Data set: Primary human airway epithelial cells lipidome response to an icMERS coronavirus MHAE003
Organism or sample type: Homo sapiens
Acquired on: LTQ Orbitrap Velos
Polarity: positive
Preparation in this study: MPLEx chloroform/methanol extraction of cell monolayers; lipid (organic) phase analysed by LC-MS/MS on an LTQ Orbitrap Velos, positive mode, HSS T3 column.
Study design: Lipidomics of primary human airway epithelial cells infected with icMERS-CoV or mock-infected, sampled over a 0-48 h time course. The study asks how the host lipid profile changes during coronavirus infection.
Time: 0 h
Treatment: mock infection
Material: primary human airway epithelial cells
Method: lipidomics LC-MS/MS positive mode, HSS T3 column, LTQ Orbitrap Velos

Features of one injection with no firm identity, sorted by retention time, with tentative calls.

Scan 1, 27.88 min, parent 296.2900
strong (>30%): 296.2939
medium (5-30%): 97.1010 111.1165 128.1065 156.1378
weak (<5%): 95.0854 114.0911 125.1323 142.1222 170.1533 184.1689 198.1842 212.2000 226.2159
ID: Fragments with one fitting formula: 95.0854 C7H11+.

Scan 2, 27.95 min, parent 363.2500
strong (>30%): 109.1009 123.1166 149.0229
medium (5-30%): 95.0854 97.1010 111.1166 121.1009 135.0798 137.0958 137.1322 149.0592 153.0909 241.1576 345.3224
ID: Best ion formula, uncertain: C22H35O4+. (p = 0.55).
Peak formulas, by exact mass: 95.0854: C7H11+ | 97.1010: C7H13+ | 109.1009: C8H13+ | 111.1166: C8H15+ | 121.1009: C9H13+ | 123.1166: C9H15+ | 135.0798: C9H11O+ | 137.0958: C9H13O+ | 137.1322: C10H17+ | 149.0229: C8H5O3+ | 149.0592: C9H9O2+ | 153.0909: C9H13O2+

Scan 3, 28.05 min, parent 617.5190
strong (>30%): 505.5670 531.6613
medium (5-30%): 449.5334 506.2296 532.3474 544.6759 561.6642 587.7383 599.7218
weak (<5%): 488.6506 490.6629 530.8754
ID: Reads as inorganic or metal-containing ion. This scan alone may not settle the call. (p = 0.78)

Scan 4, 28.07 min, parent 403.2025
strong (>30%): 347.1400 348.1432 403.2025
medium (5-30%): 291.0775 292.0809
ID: Ion C23H32O4P+, likely [M+H]+ of C23H31O4P; structure open. (p = 0.77).
Structure candidates for C23H31O4P [M+H]+, most likely first: Cc1cc2c(c(C(C)(C)C)c1)OP(=O)(O)Oc1c(cc(C)cc1C(C)(C)C)C2: 0.21 | not listed: 0.79
Peak formulas, by exact mass: 291.0775: C15H16O4P+ | 347.1400: C19H24O4P+ loss of C4H8 | 403.2025: C23H32O4P+ (precursor)

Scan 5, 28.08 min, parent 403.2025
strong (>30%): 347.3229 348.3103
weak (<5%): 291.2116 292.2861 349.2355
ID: Best ion formula, uncertain: C23H32O4P+. This scan alone may not settle the call. Much of the strong signal is not assigned to this ion.

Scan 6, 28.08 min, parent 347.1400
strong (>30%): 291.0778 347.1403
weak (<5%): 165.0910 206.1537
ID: Best ion formula, uncertain: C19H24O4P+. Possibly formed in the source. (p = 0.73).
Peak formulas, by exact mass: 291.0778: C15H16O4P+ loss of C4H8 | 347.1403: C19H24O4P+ (precursor)

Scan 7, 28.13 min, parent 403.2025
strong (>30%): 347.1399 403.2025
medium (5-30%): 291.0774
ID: Best ion formula, uncertain: C23H32O4P+. (p = 0.60).
Structure candidates for C23H31O4P [M+H]+, most likely first: Cc1cc2c(c(C(C)(C)C)c1)OP(=O)(O)Oc1c(cc(C)cc1C(C)(C)C)C2: 0.20 | not listed: 0.80
Peak formulas, by exact mass: 291.0774: C15H16O4P+ | 347.1399: C19H24O4P+ loss of C4H8 | 403.2025: C23H32O4P+ (precursor)

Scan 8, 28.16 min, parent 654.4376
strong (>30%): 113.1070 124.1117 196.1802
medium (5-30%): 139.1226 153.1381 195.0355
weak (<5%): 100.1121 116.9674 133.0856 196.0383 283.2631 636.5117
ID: Fragments with one fitting formula: 153.1381 C9H17N2+, 139.1226 C8H15N2+, 124.1117 C8H14N+, 113.1070 C6H13N2+.

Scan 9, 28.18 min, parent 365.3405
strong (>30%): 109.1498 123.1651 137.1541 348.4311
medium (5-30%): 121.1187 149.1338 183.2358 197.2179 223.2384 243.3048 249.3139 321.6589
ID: Ion formula C24H45O2+; adduct and structure open. This scan alone may not settle the call. Much of the strong signal is not assigned to this ion.

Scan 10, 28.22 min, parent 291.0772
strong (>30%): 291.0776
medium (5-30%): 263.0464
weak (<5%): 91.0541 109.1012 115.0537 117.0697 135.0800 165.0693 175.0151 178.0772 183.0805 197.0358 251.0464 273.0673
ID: Precursor loses H2O to 273.0673, C2H4 to 263.0464. Fragments with one fitting formula: 117.0697 C9H9+, 115.0537 C9H7+, 109.1012 C8H13+, 91.0541 C7H7+. Commonly read as 91.0541 (benzyl or tropylium), though other structures fit. Ranked ion formulas (unconfirmed): C15H16O4P+, score 0.42; C14H12FN2O4+, score 0.25; C16H16ClO3+, score 0.24.

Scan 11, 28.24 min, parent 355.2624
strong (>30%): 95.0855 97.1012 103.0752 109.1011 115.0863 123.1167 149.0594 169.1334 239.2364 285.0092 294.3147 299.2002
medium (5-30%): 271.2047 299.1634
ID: Precursor loses C4H8 to 299.2002. Fragments with one fitting formula: 123.1167 C9H15+, 115.0863 C5H11N2O+, 109.1011 C8H13+, 97.1012 C7H13+, 95.0855 C7H11+.

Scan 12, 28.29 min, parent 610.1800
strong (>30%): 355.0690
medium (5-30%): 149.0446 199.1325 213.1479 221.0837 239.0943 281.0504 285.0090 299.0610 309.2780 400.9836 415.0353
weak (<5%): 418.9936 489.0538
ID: Reads as siloxane background ion. (p = 0.95)

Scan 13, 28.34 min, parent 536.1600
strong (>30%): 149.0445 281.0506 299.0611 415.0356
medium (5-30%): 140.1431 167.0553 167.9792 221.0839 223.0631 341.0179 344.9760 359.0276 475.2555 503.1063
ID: Fragments with one fitting formula: 140.1431 C9H18N+.

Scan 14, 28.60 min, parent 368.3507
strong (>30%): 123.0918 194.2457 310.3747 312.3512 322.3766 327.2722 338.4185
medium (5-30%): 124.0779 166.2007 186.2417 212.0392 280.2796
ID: Best ion formula, uncertain: C23H46NO2+. This scan alone may not settle the call. Much of the strong signal is not assigned to this ion.

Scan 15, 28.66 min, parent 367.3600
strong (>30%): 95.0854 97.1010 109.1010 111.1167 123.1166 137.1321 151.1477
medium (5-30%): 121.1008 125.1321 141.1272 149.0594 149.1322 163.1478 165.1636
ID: Fragments with one fitting formula: 165.1636 C12H21+, 163.1478 C12H19+, 151.1477 C11H19+, 149.1322 C11H17+, 137.1321 C10H17+, 125.1321 C9H17+, 123.1166 C9H15+, 121.1008 C9H13+, 111.1167 C8H15+, 109.1010 C8H13+, 97.1010 C7H13+, 95.0854 C7H11+.

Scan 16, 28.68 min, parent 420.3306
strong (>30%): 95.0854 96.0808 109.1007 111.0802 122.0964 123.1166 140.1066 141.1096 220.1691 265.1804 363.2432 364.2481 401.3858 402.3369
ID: Best ion formula, uncertain: C22H46NO6+. This scan alone may not settle the call. (p = 0.77).
Structure candidates for C22H42O6 [M+NH4]+, most likely first: Span 40, CCCCCCCCCCCCCCCC(=O)OCC(O)C1OCC(O)C1O: 0.22 | not listed: 0.78
Peak formulas, by exact mass: 95.0854: C7H11+ | 96.0808: C6H10N+ | 109.1007: C8H13+ | 111.0802: C7H11O+ | 122.0964: C8H12N+ | 123.1166: C9H15+ | 140.1066: C8H14NO+ | 220.1691: C14H22NO+

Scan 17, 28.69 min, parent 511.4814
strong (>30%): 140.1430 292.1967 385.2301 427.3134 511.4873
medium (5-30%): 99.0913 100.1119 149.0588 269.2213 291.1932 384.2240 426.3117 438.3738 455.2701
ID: Fragments with one fitting formula: 140.1430 C9H18N+, 100.1119 C6H14N+, 99.0913 C5H11N2+.

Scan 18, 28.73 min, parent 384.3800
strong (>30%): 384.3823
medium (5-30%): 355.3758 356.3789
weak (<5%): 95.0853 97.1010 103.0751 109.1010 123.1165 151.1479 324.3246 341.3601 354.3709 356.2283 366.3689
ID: Best ion formula, uncertain: C24H50NO2+.

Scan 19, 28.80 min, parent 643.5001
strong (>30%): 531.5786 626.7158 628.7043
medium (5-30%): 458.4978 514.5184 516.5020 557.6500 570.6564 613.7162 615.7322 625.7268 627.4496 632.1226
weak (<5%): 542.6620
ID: Reads as inorganic or metal-containing ion. This scan alone may not settle the call. (p = 0.78)

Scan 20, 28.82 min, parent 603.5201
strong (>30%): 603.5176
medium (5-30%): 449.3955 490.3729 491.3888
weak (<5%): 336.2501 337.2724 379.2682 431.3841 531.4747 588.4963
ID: Reads as inorganic or metal-containing ion. This scan alone may not settle the call. (p = 0.78)

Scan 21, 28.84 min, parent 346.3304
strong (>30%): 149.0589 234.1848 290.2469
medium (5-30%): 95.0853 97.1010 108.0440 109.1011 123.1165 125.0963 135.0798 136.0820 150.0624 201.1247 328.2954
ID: Best ion formula, uncertain: C20H44NO3+. This scan alone may not settle the call.

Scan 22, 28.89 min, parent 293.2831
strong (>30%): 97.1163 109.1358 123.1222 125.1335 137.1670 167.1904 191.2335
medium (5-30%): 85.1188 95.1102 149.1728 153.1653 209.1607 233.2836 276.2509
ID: Ion formula C20H37O+; adduct and structure open. This scan alone may not settle the call. Much of the strong signal is not assigned to this ion.

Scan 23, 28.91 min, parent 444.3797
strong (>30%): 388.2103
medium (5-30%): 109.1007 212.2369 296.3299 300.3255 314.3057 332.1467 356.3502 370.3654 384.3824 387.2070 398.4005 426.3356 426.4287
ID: Fragments with one fitting formula: 109.1007 C8H13+.

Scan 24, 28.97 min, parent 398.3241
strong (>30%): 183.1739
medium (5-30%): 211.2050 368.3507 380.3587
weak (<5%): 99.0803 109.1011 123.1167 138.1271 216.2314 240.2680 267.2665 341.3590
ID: Best ion formula, uncertain: C23H44NO4+. (p = 0.81).
Peak formulas, by exact mass: 183.1739: C12H23O+ | 211.2050: C14H27O+

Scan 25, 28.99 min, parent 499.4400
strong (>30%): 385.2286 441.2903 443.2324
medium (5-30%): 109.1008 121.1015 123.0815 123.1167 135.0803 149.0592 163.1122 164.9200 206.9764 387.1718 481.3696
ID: Fragments with one fitting formula: 163.1122 C11H15O+, 123.1167 C9H15+, 121.1015 C9H13+, 109.1008 C8H13+.

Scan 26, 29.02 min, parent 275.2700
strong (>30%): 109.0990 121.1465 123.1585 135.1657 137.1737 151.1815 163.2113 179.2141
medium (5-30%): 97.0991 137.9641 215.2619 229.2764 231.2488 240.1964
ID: Ion formula C20H35+; adduct and structure open. This scan alone may not settle the call. Much of the strong signal is not assigned to this ion.

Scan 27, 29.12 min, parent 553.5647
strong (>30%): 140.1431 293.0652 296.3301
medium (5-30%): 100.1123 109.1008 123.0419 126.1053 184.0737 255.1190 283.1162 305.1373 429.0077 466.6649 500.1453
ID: Fragments with one fitting formula: 140.1431 C9H18N+, 109.1008 C8H13+, 100.1123 C6H14N+.

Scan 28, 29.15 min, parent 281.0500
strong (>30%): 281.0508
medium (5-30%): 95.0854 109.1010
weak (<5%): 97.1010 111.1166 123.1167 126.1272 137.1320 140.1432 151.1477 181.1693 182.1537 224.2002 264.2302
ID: Not annotated.

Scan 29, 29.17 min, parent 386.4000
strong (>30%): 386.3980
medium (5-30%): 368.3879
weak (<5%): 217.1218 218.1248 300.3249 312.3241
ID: Best ion formula, uncertain: C24H52NO2+. (p = 0.51).
Peak formulas, by exact mass: 300.3249: C19H42NO+ loss of C5H10O | 312.3241: C20H42NO+ loss of C4H10O | 368.3879: C24H50NO+ loss of H2O | 386.3980: C24H52NO2+ (precursor)
